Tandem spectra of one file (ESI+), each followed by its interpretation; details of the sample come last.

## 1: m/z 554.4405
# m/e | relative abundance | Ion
75.9061 | 4 | 
79.0545 | 16 | C6H7+
81.0699 | 12 | C6H9+
83.0856 | 9 | C6H11+
85.1013 | 10 | C6H13+
91.0544 | 11 | C7H7+
93.0698 | 22 | C7H9+
95.0856 | 12 | C7H11+
105.0698 | 12 | C8H9+
107.0852 | 7 | C8H11+
109.1014 | 8 | C8H13+
119.0858 | 10 | C9H11+
129.9130 | 4 | 
147.1171 | 16 | C11H15+
161.1325 | 7 | C12H17+
171.1170 | 14 | C13H15+
189.1262 | 6 | 
207.1379 | 11 | C13H19O2+
224.2205 | 4 | 
239.2375 | 5 | C16H31O+
281.1753 | 22 | C16H25O4+
313.2745 | 54 | C19H37O3+
519.4035 | 100 | C32H55O5+ loss of H2O + NH3
Assignment: Tentative composition C32H60NO6+. Retention time: 572 s.

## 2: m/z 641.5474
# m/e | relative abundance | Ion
81.0703 | 3 | 
83.0854 | 3 | 
93.0693 | 2 | 
95.0854 | 4 | C7H11+
97.0761 | 3 | 
97.1014 | 3 | 
100.0187 | 2 | 
109.1008 | 8 | C8H13+
113.0957 | 2 | 
115.0865 | 100 | C5H11N2O+
116.0704 | 13 | C5H10NO2+
121.1010 | 3 | 
133.0972 | 4 | 
145.1003 | 2 | 
148.8932 | 2 | 
159.0770 | 2 | 
179.1062 | 4 | 
236.2370 | 4 | 
254.2469 | 3 | 
255.2510 | 4 | 
273.2630 | 3 | 
319.3092 | 4 | 
323.2942 | 3 | 
347.3054 | 9 | C22H39N2O+
365.3154 | 26 | C22H41N2O2+
366.2996 | 9 | C22H40NO3+
383.3265 | 12 | C22H43N2O3+
430.3401 | 3 | 
545.6877 | 2 | 
605.5323 | 9 | 
623.5443 | 13 | 
641.5452 | 35 | C37H73N2O6+ (precursor)
Assignment: Ion C37H73N2O6+, likely [M+H]+ of C37H72N2O6; structure open. Class: Carboxylic acids and derivatives. Confidence 0.87. Retention time: 545 s.
Structure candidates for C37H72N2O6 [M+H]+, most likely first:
CC(C)CCCCCCCCCCCC(CC(=O)NC(CCCN)C(=O)O)OC(=O)CC(O)CCCCCCCCCC(C)C (in silico): 0.12
CC(C)CCCCCCCCCCCC(O)CC(=O)NC(CCCN)C(=O)OC(CCCCCCCCCC(C)C)CC(=O)O (in silico): 0.04
other: 0.84

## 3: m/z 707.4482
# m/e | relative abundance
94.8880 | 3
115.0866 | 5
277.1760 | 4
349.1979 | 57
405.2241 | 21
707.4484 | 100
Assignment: Fragments with one fitting formula: 115.0866 C5H11N2O+. Tentative formulas, best first: C38H63N2O10+ (90% of fragment height). Retention time: 541 s.

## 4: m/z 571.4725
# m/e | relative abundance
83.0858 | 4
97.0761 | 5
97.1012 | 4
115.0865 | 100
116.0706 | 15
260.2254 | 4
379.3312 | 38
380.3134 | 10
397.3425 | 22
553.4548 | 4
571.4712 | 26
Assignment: Fragments with one fitting formula: 116.0706 C5H10NO2+, 115.0865 C5H11N2O+. Retention time: 329 s.

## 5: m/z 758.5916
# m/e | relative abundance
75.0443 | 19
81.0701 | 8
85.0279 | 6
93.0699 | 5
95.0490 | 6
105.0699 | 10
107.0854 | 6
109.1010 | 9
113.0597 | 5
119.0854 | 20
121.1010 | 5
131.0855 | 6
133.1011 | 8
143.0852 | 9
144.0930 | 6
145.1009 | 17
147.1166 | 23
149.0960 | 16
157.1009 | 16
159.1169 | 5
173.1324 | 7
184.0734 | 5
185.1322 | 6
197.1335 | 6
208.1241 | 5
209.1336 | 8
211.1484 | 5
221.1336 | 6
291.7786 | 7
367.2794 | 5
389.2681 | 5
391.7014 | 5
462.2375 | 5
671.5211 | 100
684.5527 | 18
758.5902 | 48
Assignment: Fragments with one fitting formula: 173.1324 C13H17+, 159.1169 C12H15+, 157.1009 C12H13+, 149.0960 C10H13O+, 147.1166 C11H15+, 145.1009 C11H13+, 143.0852 C11H11+, 133.1011 C10H13+, 131.0855 C10H11+, 121.1010 C9H13+, 119.0854 C9H11+, 113.0597 C6H9O2+, 109.1010 C8H13+, 107.0854 C8H11+, 105.0699 C8H9+, 95.0490 C6H7O+, 93.0699 C7H9+, 85.0279 C4H5O2+, 81.0701 C6H9+, 75.0443 C3H7O2+. Retention time: 420 s.

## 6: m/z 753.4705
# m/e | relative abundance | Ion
80.9325 | 6 | 
81.0699 | 7 | C6H9+
93.0698 | 6 | C7H9+
95.0856 | 6 | C7H11+
107.0855 | 11 | C8H11+
109.1009 | 5 | C8H13+
118.0861 | 8 | 
119.0852 | 10 | C9H11+
121.1014 | 5 | C9H13+
133.1008 | 12 | C10H13+
135.1167 | 6 | C10H15+
145.1012 | 11 | C11H13+
146.9816 | 7 | 
157.1008 | 7 | C12H13+
171.1161 | 6 | C13H15+
187.0576 | 100 | C6H12NaO5+
197.1316 | 5 | C15H17+
199.1476 | 5 | C15H19+
252.1440 | 30 | 
253.1466 | 7 | 
276.2767 | 5 | 
516.3823 | 6 | 
517.3909 | 10 | 
589.3976 | 33 | 
753.4660 | 24 | C46H66NaO7+ (precursor)
Assignment: Tentative composition C46H66NaO7+. This scan alone may not settle the call. Confidence 0.71. Retention time: 475 s.
Structure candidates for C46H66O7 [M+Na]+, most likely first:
Myxoxanthophyll, CC(C=CC=C(C)C=CC=C(C)C=CC(OC1OC(C)C(O)C(O)C1O)C(C)(C)O)=CC=CC=C(C)C=CC=C(C)C=CC1=C(C)CC(O)CC1(C)C: 0.10
other: 0.90

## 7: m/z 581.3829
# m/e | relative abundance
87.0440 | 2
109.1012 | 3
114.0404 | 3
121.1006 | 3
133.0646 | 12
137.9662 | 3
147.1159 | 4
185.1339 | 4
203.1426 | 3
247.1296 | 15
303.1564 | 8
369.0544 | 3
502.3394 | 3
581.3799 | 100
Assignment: Fragments with one fitting formula: 121.1006 C9H13+, 109.1012 C8H13+, 87.0440 C4H7O2+. Retention time: 508 s.

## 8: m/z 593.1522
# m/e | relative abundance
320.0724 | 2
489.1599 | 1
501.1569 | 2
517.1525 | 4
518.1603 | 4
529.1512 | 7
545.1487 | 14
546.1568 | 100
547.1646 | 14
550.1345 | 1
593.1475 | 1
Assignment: Losses from the precursor: CH4S to 545.1487. Tentative formulas, best first: C28H33O10S2+ (100% of fragment height). Retention time: 331 s.

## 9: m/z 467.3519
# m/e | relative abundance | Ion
81.0701 | 44 | C6H9+
83.0856 | 16 | C6H11+
95.0856 | 17 | C7H11+
97.1011 | 12 | C7H13+
109.1011 | 12 | C8H13+
111.1168 | 7 | C8H15+
145.0787 | 5 | 
171.0800 | 15 | C12H11O+
176.1958 | 6 | 
181.1000 | 5 | 
183.0800 | 6 | C13H11O+
187.0755 | 40 | C12H11O2+
195.1161 | 7 | C15H15+
197.0957 | 7 | C14H13O+
199.0752 | 9 | C13H11O2+
199.1115 | 8 | C14H15O+
211.1122 | 5 | C15H15O+
213.0908 | 20 | C14H13O2+
223.1119 | 32 | C16H15O+
225.1275 | 6 | C16H17O+
227.1052 | 8 | 
241.1221 | 100 | C16H17O2+
253.1207 | 10 | 
348.7586 | 6 | 
417.2519 | 6 | 
Assignment: Ion C31H47O3+, likely [M+H]+ of C31H46O3; structure open. Class: Prenol lipids. Confidence 0.73. Retention time: 589 s.
Structure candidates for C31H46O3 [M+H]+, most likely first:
Phytonadione epoxide, (E,2S,3R)-, CC(=CCC12OC1(C)C(=O)c1ccccc1C2=O)CCCC(C)CCCC(C)CCCC(C)C: 0.18
omega-hydroxyphylloquinone, CC(=CCC1=C(C)C(=O)c2ccccc2C1=O)CCCC(C)CCCC(C)CCCC(C)CO: 0.09
CC(=CCC1=C(C)C(=O)c2ccccc2C1=O)CC(O)CC(C)CCCC(C)CCCC(C)C: 0.06
other: 0.67

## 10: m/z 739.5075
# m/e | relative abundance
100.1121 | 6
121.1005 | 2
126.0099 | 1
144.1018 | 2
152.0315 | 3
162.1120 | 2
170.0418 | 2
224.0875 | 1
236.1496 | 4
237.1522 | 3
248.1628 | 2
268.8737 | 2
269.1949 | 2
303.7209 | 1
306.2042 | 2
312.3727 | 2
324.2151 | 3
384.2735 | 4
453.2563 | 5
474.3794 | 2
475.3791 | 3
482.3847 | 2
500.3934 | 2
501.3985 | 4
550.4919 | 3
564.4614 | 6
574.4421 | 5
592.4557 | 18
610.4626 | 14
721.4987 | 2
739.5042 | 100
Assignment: Losses from the precursor: H2O to 721.4987, C5H7NO3 to 610.4626. Fragments with one fitting formula: 144.1018 C7H14NO2+, 121.1005 C9H13+, 100.1121 C6H14N+. Retention time: 533 s.

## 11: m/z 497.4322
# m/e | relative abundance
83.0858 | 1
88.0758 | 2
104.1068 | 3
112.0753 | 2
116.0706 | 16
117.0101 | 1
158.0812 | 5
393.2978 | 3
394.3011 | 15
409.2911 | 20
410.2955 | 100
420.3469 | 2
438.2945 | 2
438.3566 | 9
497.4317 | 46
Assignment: Tentative composition C29H57N2O4+. This scan alone may not settle the call. Some main peaks are unassigned, so the spectrum may be mixed. Retention time: 319 s.

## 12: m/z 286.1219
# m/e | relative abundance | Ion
80.9482 | 2 | 
93.0546 | 4 | 
107.0602 | 19 | C6H7N2+
109.9405 | 2 | 
113.9976 | 2 | 
118.0860 | 2 | 
125.0166 | 5 | C5H5N2S+
126.0245 | 3 | 
141.0478 | 61 | C6H9N2S+
144.9302 | 2 | 
163.0585 | 2 | 
165.0663 | 3 | 
183.0584 | 100 | C8H11N2OS+
185.0986 | 3 | 
186.1422 | 2 | 
242.1320 | 87 | C11H20N3OS+ loss of CO2
281.6884 | 2 | 
286.1240 | 23 | C12H20N3O3S+ (precursor)
Assignment: Tentative composition C12H20N3O3S+. Confidence 0.86. Retention time: 22 s.

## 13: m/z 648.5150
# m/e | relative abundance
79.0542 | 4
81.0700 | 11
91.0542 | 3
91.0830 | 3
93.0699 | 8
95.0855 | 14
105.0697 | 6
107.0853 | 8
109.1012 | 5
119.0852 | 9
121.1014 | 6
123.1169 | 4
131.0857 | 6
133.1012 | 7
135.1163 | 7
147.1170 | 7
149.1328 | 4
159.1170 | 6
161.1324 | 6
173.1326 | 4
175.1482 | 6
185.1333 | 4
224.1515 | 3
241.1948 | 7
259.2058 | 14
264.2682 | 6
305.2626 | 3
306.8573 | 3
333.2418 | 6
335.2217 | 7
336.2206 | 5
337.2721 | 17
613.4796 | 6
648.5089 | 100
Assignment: Losses from the precursor: H2O + NH3 to 613.4796. Fragments with one fitting formula: 173.1326 C13H17+, 161.1324 C12H17+, 159.1170 C12H15+, 149.1328 C11H17+, 147.1170 C11H15+, 135.1163 C10H15+, 133.1012 C10H13+, 131.0857 C10H11+, 123.1169 C9H15+, 121.1014 C9H13+, 119.0852 C9H11+, 109.1012 C8H13+, 107.0853 C8H11+, 105.0697 C8H9+, 95.0855 C7H11+, 93.0699 C7H9+, 91.0542 C7H7+, 81.0700 C6H9+, 79.0542 C6H7+. Retention time: 594 s.

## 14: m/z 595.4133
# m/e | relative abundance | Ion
79.0543 | 5 | C6H7+
81.0700 | 10 | C6H9+
93.0700 | 12 | C7H9+
95.0855 | 8 | C7H11+
97.0647 | 5 | C6H9O+
105.0697 | 16 | C8H9+
107.0854 | 10 | C8H11+
109.1012 | 12 | C8H13+
119.0854 | 39 | C9H11+
121.1011 | 9 | C9H13+
131.0857 | 8 | C10H11+
133.0647 | 68 | C9H9O+
133.1009 | 12 | C10H13+
135.1169 | 6 | C10H15+
137.0961 | 9 | C9H13O+
143.0856 | 7 | C11H11+
145.1010 | 13 | C11H13+
147.1167 | 100 | C11H15+
149.0960 | 42 | C10H13O+
151.9652 | 5 | 
155.0859 | 6 | C12H11+
157.1013 | 12 | C12H13+
159.1169 | 11 | C12H15+
163.1115 | 5 | C11H15O+
171.1162 | 11 | C13H15+
173.1325 | 27 | C13H17+
183.1177 | 6 | C14H15+
185.1325 | 7 | C14H17+
195.1174 | 9 | C15H15+
201.1256 | 5 | 
203.1427 | 40 | C14H19O+
209.1316 | 12 | C16H17+
215.1434 | 5 | C15H19O+
315.1914 | 9 | 
392.7947 | 5 | 
588.8358 | 5 | 
Assignment: Tentative composition C41H55O3+. Confidence 0.58. Retention time: 574 s.

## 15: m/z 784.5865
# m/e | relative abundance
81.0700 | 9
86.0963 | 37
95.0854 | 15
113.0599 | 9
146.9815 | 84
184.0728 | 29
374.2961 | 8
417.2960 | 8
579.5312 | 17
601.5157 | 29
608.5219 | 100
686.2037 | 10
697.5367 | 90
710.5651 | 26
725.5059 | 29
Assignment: Probably PC 36:2;O, C44H84NO9P, as [M+H-H2O]+. Retention time: 523 s.

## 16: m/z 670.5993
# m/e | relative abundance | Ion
85.1013 | 3 | 
95.0856 | 2 | 
144.1017 | 8 | C7H14NO2+
162.1129 | 4 | 
164.0719 | 2 | 
190.0336 | 2 | 
195.8687 | 2 | 
276.7443 | 2 | 
283.8495 | 2 | 
372.3374 | 2 | 
446.3834 | 100 | C25H52NO5+
554.4904 | 4 | 
652.4554 | 4 | 
670.5978 | 88 | C40H80NO6+ (precursor)
Assignment: Tentative composition C40H80NO6+. Confidence 0.89. Retention time: 559 s.

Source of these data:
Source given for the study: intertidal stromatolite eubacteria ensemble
Mass spectrometer: Q Exactive
Preparation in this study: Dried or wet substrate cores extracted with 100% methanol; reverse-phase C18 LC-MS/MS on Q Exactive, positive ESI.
Time: day 2
Setting: Middle of pool
Core depth: top
Extract: methanol (100%)
Material: stromatolite substrate core
Method: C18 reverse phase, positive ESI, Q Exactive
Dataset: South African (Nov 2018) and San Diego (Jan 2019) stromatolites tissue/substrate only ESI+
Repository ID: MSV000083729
